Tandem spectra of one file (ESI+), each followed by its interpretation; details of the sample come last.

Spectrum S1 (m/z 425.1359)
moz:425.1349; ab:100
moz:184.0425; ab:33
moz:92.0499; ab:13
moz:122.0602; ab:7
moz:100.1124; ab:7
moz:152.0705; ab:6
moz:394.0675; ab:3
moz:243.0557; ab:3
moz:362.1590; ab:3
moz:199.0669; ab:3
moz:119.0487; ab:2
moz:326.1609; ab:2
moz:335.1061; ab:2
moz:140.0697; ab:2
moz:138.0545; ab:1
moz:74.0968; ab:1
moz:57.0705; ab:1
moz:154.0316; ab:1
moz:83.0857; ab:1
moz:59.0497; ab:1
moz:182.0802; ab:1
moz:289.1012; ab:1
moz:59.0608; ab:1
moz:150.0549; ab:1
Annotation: Ion formula C22H26KO6+; adduct and structure open. Another ion of the same compound would help confirm this. RT = 2.0 min

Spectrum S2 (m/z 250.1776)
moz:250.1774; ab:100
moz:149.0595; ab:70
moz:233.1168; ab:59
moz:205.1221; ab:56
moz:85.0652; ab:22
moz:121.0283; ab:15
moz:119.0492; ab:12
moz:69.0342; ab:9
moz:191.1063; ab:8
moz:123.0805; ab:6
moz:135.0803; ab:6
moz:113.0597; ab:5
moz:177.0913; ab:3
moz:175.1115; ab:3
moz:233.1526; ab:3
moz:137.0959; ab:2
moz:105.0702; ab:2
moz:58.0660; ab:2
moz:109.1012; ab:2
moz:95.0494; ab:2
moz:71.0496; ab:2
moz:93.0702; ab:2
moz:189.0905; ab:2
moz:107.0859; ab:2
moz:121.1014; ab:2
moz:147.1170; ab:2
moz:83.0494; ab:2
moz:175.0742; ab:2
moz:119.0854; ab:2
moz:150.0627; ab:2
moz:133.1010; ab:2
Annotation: Ion formula C13H25NNaO2+; adduct and structure open. Another ion of the same compound would help confirm this. Much of the strong signal is not assigned to this ion. RT = 2.0 min

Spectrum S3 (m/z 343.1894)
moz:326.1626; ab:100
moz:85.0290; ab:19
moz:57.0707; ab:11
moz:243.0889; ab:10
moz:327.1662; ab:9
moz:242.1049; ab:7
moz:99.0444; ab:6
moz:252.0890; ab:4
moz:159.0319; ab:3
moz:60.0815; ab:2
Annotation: Fragments with one fitting formula: 99.0444 C5H7O2+, 85.0290 C4H5O2+. Often a marker: 85.0290 (the acylcarnitine marker); isomers are possible. RT = 2.0 min

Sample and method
Sample origin: Homo sapiens
Mass spectrometer: Q-Exactive MS
Study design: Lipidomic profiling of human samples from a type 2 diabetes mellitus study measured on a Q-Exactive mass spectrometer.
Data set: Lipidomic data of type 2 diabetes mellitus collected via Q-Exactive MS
Tags: metabolomics
Accession: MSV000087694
